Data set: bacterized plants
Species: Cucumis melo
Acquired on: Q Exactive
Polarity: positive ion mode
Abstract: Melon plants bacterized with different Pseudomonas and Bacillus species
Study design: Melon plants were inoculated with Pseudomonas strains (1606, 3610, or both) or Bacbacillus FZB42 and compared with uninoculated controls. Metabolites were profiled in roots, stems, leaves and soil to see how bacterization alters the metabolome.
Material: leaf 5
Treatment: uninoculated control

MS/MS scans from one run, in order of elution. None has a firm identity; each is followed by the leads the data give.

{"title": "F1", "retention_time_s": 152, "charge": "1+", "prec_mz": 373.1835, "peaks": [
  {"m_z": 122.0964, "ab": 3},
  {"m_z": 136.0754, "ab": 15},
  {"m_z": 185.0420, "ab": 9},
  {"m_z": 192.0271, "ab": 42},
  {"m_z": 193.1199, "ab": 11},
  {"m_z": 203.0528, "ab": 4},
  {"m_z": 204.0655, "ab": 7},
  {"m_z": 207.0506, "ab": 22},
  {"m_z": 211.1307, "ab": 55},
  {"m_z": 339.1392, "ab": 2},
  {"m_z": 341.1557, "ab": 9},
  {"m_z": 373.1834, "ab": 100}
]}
Best ion formula, uncertain: C16H30NaO8+. Estimated probability 0.51.
Fragment ions: m/z 373.1834 C16H30NaO8+ precursor; m/z 211.1307 C10H20NaO3+; m/z 207.0506 C7H11O7+; m/z 203.0528 C6H12NaO6+; m/z 193.1199 C10H18NaO2+; m/z 185.0420 C6H10NaO5+

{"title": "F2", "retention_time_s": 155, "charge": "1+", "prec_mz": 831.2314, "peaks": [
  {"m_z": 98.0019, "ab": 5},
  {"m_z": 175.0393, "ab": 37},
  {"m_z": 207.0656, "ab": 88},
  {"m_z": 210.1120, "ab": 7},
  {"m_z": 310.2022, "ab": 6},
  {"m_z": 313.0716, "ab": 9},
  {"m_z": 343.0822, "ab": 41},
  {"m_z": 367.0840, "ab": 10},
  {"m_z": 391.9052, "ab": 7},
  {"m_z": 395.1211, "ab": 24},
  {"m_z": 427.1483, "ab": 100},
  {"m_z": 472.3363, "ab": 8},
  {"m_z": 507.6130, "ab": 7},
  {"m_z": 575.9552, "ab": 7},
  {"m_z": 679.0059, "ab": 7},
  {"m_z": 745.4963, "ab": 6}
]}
Best ion formula, uncertain: C39H43O20+. A better scan would help confirm this. Estimated probability 0.67.
Structure candidates for C39H42O20 [M+H]+, most likely first: 14% 7-O-(6-sinapoylglucosyl)isoscoparin, COc1cc(-c2cc(=O)c3c(O)c(C4OC(CO)C(O)C(O)C4O)c(OC4OC(COC(=O)C=Cc5cc(OC)c(O)c(OC)c5)C(O)C(O)C4O)cc3o2)ccc1O; 7% COc1cc(-c2cc(=O)c3c(O)c(C4OC(CO)C(O)C(O)C4OC4OC(COC(=O)C=Cc5cc(OC)c(O)c(OC)c5)C(O)C(O)C4O)c(O)cc3o2)ccc1O (in silico); 79% other
Fragment ions: m/z 427.1483 C34H19+; m/z 343.0822 C18H15O7+; m/z 313.0716 C17H13O6+; m/z 207.0656 C11H11O4+; m/z 175.0393 C10H7O3+

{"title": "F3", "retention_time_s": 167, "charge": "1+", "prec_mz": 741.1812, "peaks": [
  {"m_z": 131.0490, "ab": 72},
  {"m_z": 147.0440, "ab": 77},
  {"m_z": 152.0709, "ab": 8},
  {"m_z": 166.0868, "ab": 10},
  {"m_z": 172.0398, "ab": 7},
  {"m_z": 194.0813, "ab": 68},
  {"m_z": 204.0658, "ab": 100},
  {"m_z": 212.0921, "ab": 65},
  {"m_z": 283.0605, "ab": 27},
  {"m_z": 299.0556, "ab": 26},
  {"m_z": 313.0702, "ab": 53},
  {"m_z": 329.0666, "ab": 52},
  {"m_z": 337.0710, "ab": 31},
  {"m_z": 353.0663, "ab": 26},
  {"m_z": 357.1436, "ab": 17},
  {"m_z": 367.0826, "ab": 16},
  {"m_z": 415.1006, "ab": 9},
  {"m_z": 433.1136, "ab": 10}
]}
Ion C39H33O15+, likely [M+H]+ of C39H32O15; structure open. Likely class: Flavonoids. Estimated probability 0.85.
Fragment ions: m/z 433.1136 C21H21O10+; m/z 367.0826 C20H15O7+; m/z 353.0663 C19H13O7+; m/z 337.0710 C19H13O6+; m/z 329.0666 C17H13O7+; m/z 313.0702 C17H13O6+; m/z 299.0556 C16H11O6+; m/z 283.0605 C16H11O5+; m/z 147.0440 C9H7O2+; m/z 131.0490 C9H7O+

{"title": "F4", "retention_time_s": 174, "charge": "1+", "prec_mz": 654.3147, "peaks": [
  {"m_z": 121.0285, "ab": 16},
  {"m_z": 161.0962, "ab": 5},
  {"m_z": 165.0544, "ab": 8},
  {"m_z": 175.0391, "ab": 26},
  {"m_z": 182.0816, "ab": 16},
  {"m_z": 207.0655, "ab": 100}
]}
Ranked ion formulas (unconfirmed): C32H48NO13+ 0.15. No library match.

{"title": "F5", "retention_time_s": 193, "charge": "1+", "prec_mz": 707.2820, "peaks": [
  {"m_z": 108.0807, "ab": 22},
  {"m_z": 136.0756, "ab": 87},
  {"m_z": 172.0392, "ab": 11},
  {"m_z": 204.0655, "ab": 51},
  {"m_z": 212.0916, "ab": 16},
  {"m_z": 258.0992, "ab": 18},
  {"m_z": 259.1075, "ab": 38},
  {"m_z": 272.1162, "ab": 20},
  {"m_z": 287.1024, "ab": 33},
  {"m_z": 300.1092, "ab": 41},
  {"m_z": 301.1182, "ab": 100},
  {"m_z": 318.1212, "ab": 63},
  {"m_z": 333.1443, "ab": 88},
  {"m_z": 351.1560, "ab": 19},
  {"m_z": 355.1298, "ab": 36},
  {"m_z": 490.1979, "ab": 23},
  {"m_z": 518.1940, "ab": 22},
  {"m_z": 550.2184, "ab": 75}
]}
Small ions: 136.0756 C8H10NO+, 108.0807 C7H10N+. Often a marker: 136.0756 (tyrosine immonium); isomers are possible. Formula: undetermined. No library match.

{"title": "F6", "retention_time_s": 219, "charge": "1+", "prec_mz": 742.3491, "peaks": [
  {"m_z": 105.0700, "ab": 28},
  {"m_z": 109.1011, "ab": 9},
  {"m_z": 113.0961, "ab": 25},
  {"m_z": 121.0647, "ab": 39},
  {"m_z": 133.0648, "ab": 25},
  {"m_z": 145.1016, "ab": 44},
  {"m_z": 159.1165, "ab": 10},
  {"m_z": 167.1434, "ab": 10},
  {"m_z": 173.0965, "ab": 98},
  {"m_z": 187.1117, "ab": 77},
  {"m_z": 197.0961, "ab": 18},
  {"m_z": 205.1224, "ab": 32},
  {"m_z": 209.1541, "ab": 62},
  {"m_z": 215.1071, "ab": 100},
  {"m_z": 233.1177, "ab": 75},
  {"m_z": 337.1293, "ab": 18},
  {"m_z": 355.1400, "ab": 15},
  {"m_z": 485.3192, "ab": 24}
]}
Ranked ion formulas (unconfirmed): C32H56NO18+ 0.84. If right, neutral C32H52O18, [M+NH4]+. If C32H56NO18+: fragment formulas: 355.1400 C17H23O8+, 337.1293 C17H21O7+, 233.1177 C14H17O3+, 215.1071 C14H15O2+, 209.1541 C13H21O2+, 205.1224 C13H17O2+, 197.0961 C14H13O+, 187.1117 C13H15O+, 173.0965 C12H13O+, 167.1434 C11H19O+, 159.1165 C12H15+, 145.1016 C11H13+, 133.0648 C9H9O+, 121.0647 C8H9O+, 113.0961 C7H13O+, 109.1011 C8H13+, 105.0700 C8H9+. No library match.

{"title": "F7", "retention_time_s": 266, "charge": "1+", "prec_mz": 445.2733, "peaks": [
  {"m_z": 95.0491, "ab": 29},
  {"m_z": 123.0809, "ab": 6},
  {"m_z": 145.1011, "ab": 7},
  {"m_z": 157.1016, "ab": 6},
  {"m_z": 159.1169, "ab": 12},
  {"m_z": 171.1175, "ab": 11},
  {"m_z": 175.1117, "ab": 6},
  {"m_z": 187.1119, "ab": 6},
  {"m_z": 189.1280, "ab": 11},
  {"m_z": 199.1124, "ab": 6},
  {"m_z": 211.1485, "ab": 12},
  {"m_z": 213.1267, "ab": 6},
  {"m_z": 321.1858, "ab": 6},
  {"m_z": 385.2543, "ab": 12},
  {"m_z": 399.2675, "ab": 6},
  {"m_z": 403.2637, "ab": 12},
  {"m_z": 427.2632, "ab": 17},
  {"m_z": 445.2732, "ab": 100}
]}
Best ion formula, uncertain: C30H37O3+. Another ion of the same compound would help confirm this. Estimated probability 0.76.
Fragment ions: m/z 445.2732 C30H37O3+ precursor; m/z 427.2632 C30H35O2+ (H2O lost); m/z 403.2637 C28H35O2+ (C2H2O lost); m/z 399.2675 C29H35O+ (CH2O2 lost); m/z 385.2543 C28H33O+ (C2H4O2 lost); m/z 321.1858 C22H25O2+; m/z 213.1267 C15H17O+; m/z 211.1485 C16H19+; m/z 199.1124 C14H15O+; m/z 189.1280 C13H17O+; m/z 187.1119 C13H15O+; m/z 175.1117 C12H15O+; m/z 171.1175 C13H15+; m/z 159.1169 C12H15+; m/z 157.1016 C12H13+; m/z 145.1011 C11H13+; m/z 123.0809 C8H11O+; m/z 95.0491 C6H7O+

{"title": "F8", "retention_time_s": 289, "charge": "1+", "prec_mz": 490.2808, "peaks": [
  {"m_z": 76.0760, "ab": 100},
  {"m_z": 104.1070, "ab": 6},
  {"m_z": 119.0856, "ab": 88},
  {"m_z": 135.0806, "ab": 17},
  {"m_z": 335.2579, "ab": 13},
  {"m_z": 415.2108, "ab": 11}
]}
Ranked ion formulas (unconfirmed): C27H40NO7+ 0.85. If C27H40NO7+: fragments: 415.2108 C24H31O6+, 335.2579 C21H35O3+, 135.0806 C9H11O+, 119.0856 C9H11+. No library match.

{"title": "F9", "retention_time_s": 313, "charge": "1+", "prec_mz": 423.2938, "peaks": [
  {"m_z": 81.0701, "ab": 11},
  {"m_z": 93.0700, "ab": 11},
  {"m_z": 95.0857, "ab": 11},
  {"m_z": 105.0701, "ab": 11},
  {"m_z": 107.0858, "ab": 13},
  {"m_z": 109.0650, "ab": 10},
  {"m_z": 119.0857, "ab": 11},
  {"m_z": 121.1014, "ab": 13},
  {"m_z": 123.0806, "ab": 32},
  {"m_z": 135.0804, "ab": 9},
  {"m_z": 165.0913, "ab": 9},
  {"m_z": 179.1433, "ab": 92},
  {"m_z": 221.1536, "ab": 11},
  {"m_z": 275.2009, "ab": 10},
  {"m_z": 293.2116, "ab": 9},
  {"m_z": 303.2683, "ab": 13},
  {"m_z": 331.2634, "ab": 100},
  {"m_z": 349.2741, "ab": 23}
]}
Small ions: 165.0913 C10H13O2+, 135.0804 C9H11O+, 123.0806 C8H11O+, 121.1014 C9H13+, 119.0857 C9H11+, 109.0650 C7H9O+, 107.0858 C8H11+, 105.0701 C8H9+, 95.0857 C7H11+, 93.0700 C7H9+, 81.0701 C6H9+. Ranked ion formulas (unconfirmed): C25H43O3S+ 0.35. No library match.

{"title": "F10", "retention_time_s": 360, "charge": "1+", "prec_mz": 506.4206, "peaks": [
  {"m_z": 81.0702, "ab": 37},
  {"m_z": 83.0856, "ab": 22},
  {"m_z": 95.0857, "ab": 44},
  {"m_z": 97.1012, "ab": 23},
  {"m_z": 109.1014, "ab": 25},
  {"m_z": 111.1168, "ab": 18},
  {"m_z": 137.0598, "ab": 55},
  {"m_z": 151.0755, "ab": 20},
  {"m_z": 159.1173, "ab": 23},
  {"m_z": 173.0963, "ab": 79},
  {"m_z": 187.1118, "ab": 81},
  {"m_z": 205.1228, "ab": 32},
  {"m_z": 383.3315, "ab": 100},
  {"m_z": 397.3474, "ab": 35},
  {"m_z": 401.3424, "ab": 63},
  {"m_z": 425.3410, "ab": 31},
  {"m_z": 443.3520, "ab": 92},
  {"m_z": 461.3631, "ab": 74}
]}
Ion formula C31H56NO4+; adduct and structure open. Estimated probability 0.93.
Fragment ions: m/z 461.3631 C29H49O4+ (C2H7N lost); m/z 443.3520 C29H47O3+ (C2H9NO lost); m/z 425.3410 C29H45O2+ (C2H11NO2 lost); m/z 401.3424 C27H45O2+; m/z 397.3474 C28H45O+; m/z 205.1228 C13H17O2+; m/z 187.1118 C13H15O+; m/z 173.0963 C12H13O+; m/z 159.1173 C12H15+; m/z 151.0755 C9H11O2+; m/z 137.0598 C8H9O2+; m/z 111.1168 C8H15+; m/z 109.1014 C8H13+; m/z 97.1012 C7H13+; m/z 95.0857 C7H11+; m/z 83.0856 C6H11+; m/z 81.0702 C6H9+

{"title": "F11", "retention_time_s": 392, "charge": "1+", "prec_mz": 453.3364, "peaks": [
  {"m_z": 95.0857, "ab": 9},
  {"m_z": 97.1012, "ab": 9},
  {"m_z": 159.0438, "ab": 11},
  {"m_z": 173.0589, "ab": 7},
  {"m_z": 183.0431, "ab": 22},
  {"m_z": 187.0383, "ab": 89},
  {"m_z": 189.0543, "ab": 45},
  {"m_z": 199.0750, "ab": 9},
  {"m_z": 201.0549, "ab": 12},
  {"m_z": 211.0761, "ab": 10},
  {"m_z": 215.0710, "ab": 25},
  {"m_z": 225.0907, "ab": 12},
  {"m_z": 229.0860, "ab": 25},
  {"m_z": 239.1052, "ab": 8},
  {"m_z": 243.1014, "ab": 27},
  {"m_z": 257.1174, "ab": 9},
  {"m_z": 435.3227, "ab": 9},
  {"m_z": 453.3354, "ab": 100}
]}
[M+H]+ of C30H44O3; a weak lead is CC(=CCC1=C(O)c2ccccc2C(=O)C1=O)CCCC(C)CCCC(C)CCCC(C)C or something close to it. Likely class: Prenol lipids. Estimated probability 0.62.
Structure candidates for C30H44O3 [M+H]+, most likely first: 62% CC(=CCC1=C(O)c2ccccc2C(=O)C1=O)CCCC(C)CCCC(C)CCCC(C)C; 38% other
Fragment ions: m/z 453.3354 C30H45O3+ precursor; m/z 257.1174 C16H17O3+; m/z 243.1014 C15H15O3+; m/z 229.0860 C14H13O3+; m/z 225.0907 C15H13O2+; m/z 215.0710 C13H11O3+; m/z 211.0761 C14H11O2+; m/z 201.0549 C12H9O3+; m/z 199.0750 C13H11O2+; m/z 189.0543 C11H9O3+; m/z 187.0383 C11H7O3+; m/z 173.0589 C11H9O2+; m/z 159.0438 C10H7O2+; m/z 97.1012 C7H13+; m/z 95.0857 C7H11+

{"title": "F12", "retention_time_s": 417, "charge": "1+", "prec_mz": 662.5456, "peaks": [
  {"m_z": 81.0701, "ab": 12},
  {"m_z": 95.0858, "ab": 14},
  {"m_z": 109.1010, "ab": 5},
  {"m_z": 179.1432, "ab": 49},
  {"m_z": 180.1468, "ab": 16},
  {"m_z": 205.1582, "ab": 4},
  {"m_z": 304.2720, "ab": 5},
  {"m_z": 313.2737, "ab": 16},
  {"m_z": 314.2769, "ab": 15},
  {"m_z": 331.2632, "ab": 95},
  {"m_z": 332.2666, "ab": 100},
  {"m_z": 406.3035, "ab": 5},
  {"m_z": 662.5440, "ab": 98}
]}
Small ions: 109.1010 C8H13+, 95.0858 C7H11+, 81.0701 C6H9+. Formula: undetermined. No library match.

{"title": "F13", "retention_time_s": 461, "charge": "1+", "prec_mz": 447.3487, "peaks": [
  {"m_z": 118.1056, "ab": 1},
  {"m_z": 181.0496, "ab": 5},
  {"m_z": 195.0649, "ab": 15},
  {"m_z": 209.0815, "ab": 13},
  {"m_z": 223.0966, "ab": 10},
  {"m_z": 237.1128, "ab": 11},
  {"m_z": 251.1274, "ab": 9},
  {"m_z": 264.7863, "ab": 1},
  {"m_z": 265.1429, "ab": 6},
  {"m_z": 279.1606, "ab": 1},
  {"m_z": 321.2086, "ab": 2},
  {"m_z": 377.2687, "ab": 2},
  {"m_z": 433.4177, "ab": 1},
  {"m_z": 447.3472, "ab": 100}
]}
Ranked ion formulas (unconfirmed): C28H47O4+ 0.54. If C28H47O4+: assigned ions: 377.2687 C23H37O4+, 265.1429 C15H21O4+, 251.1274 C14H19O4+, 237.1128 C13H17O4+, 223.0966 C12H15O4+, 209.0815 C11H13O4+, 195.0649 C10H11O4+, 181.0496 C9H9O4+. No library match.
